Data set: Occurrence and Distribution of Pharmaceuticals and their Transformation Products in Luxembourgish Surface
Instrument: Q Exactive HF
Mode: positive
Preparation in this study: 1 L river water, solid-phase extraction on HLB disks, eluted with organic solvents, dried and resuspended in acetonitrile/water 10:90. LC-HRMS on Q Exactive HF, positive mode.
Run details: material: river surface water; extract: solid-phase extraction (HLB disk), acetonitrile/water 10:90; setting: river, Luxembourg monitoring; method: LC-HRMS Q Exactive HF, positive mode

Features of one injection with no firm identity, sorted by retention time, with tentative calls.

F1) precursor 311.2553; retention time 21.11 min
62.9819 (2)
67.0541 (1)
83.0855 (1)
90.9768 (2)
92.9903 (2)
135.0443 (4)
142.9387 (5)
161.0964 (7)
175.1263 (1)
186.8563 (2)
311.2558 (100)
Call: Ion formula C17H36NaO3+; adduct and structure open. Another ion of the same compound would help confirm this.

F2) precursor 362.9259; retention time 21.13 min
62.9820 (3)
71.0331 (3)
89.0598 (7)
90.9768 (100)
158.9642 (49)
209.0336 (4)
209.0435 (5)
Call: Likely salt cluster ion: C5H5O10Na6+.

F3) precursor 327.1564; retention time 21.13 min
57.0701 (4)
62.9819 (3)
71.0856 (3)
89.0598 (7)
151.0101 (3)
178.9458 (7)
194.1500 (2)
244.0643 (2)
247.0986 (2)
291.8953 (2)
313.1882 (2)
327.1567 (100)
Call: Best ion formula, uncertain: C18H24NaO4+. This scan alone may not settle the call.
